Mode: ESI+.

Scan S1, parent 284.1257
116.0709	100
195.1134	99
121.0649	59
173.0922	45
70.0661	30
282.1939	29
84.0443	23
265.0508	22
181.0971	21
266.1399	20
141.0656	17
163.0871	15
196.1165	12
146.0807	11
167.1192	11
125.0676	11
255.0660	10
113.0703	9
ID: Small ions: 167.1192 C9H15N2O+, 116.0709 C5H10NO2+, 84.0443 C4H6NO+, 70.0661 C4H8N+. Candidate ion formulas, none certain: C12H18N3O5+ (score 0.13, explains 49%). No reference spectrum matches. RT 37 s.

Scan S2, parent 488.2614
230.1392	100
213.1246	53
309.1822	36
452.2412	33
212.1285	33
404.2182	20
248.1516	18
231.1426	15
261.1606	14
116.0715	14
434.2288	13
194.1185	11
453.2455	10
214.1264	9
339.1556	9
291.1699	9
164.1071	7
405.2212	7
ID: C22H38N3O9+; most likely C22H37N3O9 as [M+H]+. No structure assigned. RT 43 s.
Ranked candidates for C22H37N3O9 [M+H]+: 9% CC(C)CC(NCC(=O)C(O)C(O)C(O)CO)C(=O)N1CCCC1C(=O)N1CCCC1C(=O)O (in silico); 5% CCC(C)C(NCC(=O)C(O)C(O)C(O)CO)C(=O)N1CCCC1C(=O)N1CCCC1C(=O)O (in silico); 86% not listed
Annotated peaks: 116.0715 = C5H10NO2+; 164.1071 = C10H14NO+; 194.1185 = C11H16NO2+; 212.1285 = C11H18NO3+; 213.1246 = C10H17N2O3+; 230.1392 = C11H20NO4+; 248.1516 = C11H22NO5+; 261.1606 = C15H21N2O2+; 309.1822 = C16H25N2O4+; 339.1556 = C16H23N2O6+; 404.2182 = C18H32N2O8+•; 434.2288 = C19H34N2O9+•; 452.2412 = C22H34N3O7+ (loss of 2 H2O)

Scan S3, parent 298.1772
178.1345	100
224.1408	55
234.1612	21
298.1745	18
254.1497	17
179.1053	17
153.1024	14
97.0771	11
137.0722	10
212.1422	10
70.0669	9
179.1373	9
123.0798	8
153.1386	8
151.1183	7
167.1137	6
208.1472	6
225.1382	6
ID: Losses from the precursor: CH2O2 + H2O to 234.1612. Candidate ion formulas, none certain: C14H24N3O4+ (score 0.68, explains 60%). The first would be C14H23N3O4 as [M+H]+. Assuming C14H24N3O4+: peaks explained: 234.1612 C13H20N3O+, 224.1408 C11H18N3O2+, 178.1345 C10H16N3+, 153.1386 C9H17N2+, 153.1024 C8H13N2O+, 137.0722 C7H9N2O+, 97.0771 C5H9N2+. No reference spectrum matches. RT 47 s.

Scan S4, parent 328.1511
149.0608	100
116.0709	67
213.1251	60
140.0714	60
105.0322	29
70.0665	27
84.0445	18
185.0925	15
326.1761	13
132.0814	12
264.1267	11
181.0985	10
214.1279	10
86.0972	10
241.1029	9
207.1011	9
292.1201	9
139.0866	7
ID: Small ions: 140.0714 C7H10NO2+, 132.0814 C9H10N+, 116.0709 C5H10NO2+, 86.0972 C5H12N+, 84.0445 C4H6NO+. Formula: undetermined. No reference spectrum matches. RT 48 s.

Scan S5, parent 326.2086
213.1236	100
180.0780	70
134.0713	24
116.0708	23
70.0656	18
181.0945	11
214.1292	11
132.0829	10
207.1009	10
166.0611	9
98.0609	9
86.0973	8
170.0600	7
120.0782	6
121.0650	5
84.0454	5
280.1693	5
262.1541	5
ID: The ion is C16H28N3O4+. This scan alone may not settle the call. RT 54 s.
Annotated peaks: 70.0656 = C4H8N+; 84.0454 = C4H6NO+; 86.0973 = C5H12N+; 98.0609 = C5H8NO+; 116.0708 = C5H10NO2+; 120.0782 = C3H10N3O2+; 121.0650 = C8H9O+; 134.0713 = C7H8N3+; 166.0611 = C7H8N3O2+; 180.0780 = C8H10N3O2+

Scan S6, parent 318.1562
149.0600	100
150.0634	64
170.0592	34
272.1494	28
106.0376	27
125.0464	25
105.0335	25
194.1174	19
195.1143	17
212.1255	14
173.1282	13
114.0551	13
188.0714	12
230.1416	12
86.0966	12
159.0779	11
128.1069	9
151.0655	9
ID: Losses from the precursor: CH2O2 to 272.1494. Small ions: 159.0779 C6H11N2O3+, 114.0551 C5H8NO2+, 86.0966 C5H12N+. Formula: undetermined. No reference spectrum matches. RT 55 s.

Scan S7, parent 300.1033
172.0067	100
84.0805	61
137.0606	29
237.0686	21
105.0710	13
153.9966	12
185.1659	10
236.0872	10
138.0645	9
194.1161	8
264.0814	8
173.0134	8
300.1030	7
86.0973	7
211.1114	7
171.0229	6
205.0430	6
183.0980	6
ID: Ion formula probably C12H18N3O4S+. RT 59 s.
Annotated peaks: 84.0805 = C5H10N+; 86.0973 = C5H12N+; 105.0710 = C8H9+; 137.0606 = C8H9O2+; 153.9966 = C6H4NO2S+; 171.0229 = C6H7N2O2S+; 172.0067 = C6H6NO3S+; 236.0872 = C11H14N3OS+ (loss of CH2O2 + H2O); 264.0814 = C12H14N3O2S+ (loss of 2 H2O); 300.1030 = precursor

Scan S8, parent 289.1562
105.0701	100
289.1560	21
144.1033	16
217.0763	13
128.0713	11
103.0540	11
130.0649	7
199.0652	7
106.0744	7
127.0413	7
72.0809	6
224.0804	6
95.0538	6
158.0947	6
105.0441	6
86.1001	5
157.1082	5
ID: Ion formula probably C16H21N2O3+. RT 59 s.
Annotated peaks: 72.0809 = C4H10N+; 103.0540 = C8H7+; 105.0701 = C8H9+; 128.0713 = C6H10NO2+; 130.0649 = C9H8N+; 144.1033 = C7H14NO2+; 289.1560 = precursor

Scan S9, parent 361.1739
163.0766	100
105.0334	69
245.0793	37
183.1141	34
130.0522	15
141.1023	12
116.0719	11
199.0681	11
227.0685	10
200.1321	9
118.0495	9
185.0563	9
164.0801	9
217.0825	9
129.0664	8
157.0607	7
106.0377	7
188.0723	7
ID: Small ions: 129.0664 C5H9N2O2+, 116.0719 C5H10NO2+. Formula: undetermined. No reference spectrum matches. RT 60 s.

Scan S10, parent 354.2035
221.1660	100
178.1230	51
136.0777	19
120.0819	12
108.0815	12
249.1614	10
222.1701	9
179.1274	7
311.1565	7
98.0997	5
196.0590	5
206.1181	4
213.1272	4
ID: Ion formula probably C17H28N3O5+. RT 87 s.
Annotated peaks: 108.0815 = C7H10N+; 120.0819 = C8H10N+; 178.1230 = C11H16NO+; 206.1181 = C12H16NO2+; 221.1660 = C13H21N2O+; 249.1614 = C14H21N2O2+

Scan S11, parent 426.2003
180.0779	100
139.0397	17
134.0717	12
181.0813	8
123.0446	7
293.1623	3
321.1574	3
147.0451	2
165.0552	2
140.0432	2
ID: Small ions: 139.0397 C7H7O3+, 134.0717 C7H8N3+, 123.0446 C7H7O2+. Formula: undetermined. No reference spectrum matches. RT 91 s.

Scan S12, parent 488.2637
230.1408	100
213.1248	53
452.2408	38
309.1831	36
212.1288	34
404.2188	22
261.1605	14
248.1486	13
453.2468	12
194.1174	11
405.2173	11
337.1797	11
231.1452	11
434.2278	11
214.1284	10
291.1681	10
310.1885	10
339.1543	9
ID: C22H38N3O9+; most likely C22H37N3O9 as [M+H]+. No structure assigned. RT 111 s.
Ranked candidates for C22H37N3O9 [M+H]+: 9% CC(C)CC(NCC(=O)C(O)C(O)C(O)CO)C(=O)N1CCCC1C(=O)N1CCCC1C(=O)O (in silico); 5% CCC(C)C(NCC(=O)C(O)C(O)C(O)CO)C(=O)N1CCCC1C(=O)N1CCCC1C(=O)O (in silico); 86% not listed
Annotated peaks: 212.1288 = C11H18NO3+; 213.1248 = C10H17N2O3+; 230.1408 = C11H20NO4+; 261.1605 = C15H21N2O2+; 309.1831 = C16H25N2O4+; 337.1797 = C20H23N3O2+•; 404.2188 = C21H30N3O5+ (loss of CH8O4); 434.2278 = C19H34N2O9+•; 452.2408 = C22H34N3O7+ (loss of 2 H2O)

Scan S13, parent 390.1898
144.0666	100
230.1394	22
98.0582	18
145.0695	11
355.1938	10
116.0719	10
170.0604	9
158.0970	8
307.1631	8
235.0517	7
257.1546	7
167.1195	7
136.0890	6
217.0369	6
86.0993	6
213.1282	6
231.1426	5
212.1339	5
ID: Ion formula probably C16H28N3O8+. RT 114 s.
Annotated peaks: 116.0719 = C5H10NO2+; 144.0666 = C6H10NO3+; 158.0970 = C11H12N+; 167.1195 = C9H15N2O+; 170.0604 = C11H8NO+; 213.1282 = C15H17O+; 230.1394 = C11H20NO4+

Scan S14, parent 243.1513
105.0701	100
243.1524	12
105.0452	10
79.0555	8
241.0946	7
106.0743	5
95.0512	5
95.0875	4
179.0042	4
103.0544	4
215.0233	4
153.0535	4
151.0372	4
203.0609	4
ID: Candidate ion formulas, none certain: C15H19N2O+ (score 0.78, explains 41%). The first would be C15H18N2O as [M+H]+. Assuming C15H19N2O+: peaks explained: 105.0701 C8H9+, 105.0452 C6H5N2+, 103.0544 C8H7+, 79.0555 C6H7+. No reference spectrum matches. RT 131 s.

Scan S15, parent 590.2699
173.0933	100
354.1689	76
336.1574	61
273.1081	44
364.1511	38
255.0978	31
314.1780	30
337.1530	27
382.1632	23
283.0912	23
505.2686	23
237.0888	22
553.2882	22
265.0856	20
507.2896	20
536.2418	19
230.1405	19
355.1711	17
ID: Small ions: 173.0933 C7H13N2O3+. Formula: undetermined. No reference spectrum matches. RT 135 s.

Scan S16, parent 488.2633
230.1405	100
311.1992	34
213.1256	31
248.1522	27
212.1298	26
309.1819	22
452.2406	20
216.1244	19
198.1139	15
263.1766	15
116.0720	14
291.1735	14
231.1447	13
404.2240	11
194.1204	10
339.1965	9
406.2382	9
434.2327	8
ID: C22H38N3O9+; most likely C22H37N3O9 as [M+H]+. No structure assigned. RT 141 s.
Ranked candidates for C22H37N3O9 [M+H]+: 11% CC(C)CC(NCC(=O)C(O)C(O)C(O)CO)C(=O)N1CCCC1C(=O)N1CCCC1C(=O)O (in silico); 5% CCC(C)C(NCC(=O)C(O)C(O)C(O)CO)C(=O)N1CCCC1C(=O)N1CCCC1C(=O)O (in silico); 84% not listed
Annotated peaks: 116.0720 = C5H10NO2+; 198.1139 = C10H16NO3+; 212.1298 = C11H18NO3+; 213.1256 = C10H17N2O3+; 216.1244 = C10H18NO4+; 230.1405 = C11H20NO4+; 263.1766 = C15H23N2O2+; 291.1735 = C19H21N3+•; 309.1819 = C16H25N2O4+; 311.1992 = C16H27N2O4+; 434.2327 = C22H32N3O6+ (loss of 3 H2O); 452.2406 = C22H34N3O7+ (loss of 2 H2O)

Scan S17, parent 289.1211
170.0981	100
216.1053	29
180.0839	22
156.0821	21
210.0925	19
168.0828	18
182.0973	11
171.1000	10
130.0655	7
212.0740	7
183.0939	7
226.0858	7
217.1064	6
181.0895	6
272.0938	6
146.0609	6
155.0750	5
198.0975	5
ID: Candidate ion formulas, none certain: C15H17N2O4+ (score 0.72, explains 47%). The first would be C15H16N2O4 as [M+H]+. Assuming C15H17N2O4+: main product ions: 272.0938 C15H14NO4+, 210.0925 C14H12NO+, 182.0973 C13H12N+, 170.0981 C12H12N+, 156.0821 C11H10N+, 146.0609 C9H8NO+, 130.0655 C9H8N+. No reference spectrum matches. RT 150 s.

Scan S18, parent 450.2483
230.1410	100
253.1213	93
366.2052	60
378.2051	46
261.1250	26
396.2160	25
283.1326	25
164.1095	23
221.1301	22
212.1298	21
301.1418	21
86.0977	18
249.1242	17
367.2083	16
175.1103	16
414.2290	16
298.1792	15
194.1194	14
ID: Probably not a sample metabolite as such: magnesium adduct ion, MgC18H39N4O5Cl+. RT 152 s.

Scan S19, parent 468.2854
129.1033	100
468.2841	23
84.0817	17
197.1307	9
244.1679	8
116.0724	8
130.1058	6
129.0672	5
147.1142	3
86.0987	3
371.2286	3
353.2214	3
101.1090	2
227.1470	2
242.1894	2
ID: Small ions: 129.1033 C6H13N2O+, 84.0817 C5H10N+. Formula: undetermined. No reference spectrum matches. RT 155 s.

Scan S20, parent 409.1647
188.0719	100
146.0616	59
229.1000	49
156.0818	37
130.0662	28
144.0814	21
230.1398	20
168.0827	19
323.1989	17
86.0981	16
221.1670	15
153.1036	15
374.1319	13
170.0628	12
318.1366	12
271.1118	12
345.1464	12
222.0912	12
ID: Losses from the precursor: CH2O2 + H2O to 345.1464, C6H12O6 to 229.1000. Small ions: 156.0818 C11H10N+, 153.1036 C8H13N2O+, 144.0814 C10H10N+, 130.0662 C9H8N+. Formula: undetermined. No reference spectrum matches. RT 155 s.

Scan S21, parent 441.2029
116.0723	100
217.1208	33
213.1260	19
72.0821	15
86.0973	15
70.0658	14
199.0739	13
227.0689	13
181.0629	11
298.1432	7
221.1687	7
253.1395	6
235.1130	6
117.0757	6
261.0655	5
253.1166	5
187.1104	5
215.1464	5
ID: Small ions: 86.0973 C5H12N+, 70.0658 C4H8N+. Formula: undetermined. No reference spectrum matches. RT 159 s.

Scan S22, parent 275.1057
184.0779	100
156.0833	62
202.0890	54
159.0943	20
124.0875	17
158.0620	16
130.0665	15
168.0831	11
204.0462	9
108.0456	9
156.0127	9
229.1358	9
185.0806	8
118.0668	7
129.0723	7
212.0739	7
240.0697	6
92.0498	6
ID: Small ions: 130.0665 C9H8N+, 108.0456 C6H6NO+, 92.0498 C6H6N+. Formula: undetermined. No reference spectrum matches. RT 162 s.

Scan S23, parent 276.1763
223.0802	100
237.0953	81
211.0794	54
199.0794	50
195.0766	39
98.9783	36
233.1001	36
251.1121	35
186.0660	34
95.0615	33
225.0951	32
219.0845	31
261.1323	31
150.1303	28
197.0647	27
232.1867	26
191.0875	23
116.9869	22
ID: Losses from the precursor: CO2 to 232.1867. Formula: undetermined. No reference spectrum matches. RT 226 s.

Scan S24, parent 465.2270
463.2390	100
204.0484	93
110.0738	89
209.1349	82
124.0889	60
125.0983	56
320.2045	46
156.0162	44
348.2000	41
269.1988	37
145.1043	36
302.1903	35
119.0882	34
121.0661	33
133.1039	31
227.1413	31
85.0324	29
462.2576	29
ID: Small ions: 121.0661 C8H9O+. Formula: undetermined. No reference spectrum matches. RT 260 s.

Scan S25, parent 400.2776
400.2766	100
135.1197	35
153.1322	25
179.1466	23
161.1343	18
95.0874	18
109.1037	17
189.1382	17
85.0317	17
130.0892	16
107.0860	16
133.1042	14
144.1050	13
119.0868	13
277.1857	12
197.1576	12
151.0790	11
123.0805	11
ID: Small ions: 119.0868 C9H11+, 107.0860 C8H11+. Formula: undetermined. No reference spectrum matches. RT 262 s.

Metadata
Source: Homo sapiens
Instrument: maXis
Preparation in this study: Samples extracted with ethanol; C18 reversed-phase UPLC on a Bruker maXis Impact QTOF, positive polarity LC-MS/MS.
Clinical group: healthy late preterm infant
Material: feces
Method: C18 RP-UPLC maXis Impact positive mode
MassIVE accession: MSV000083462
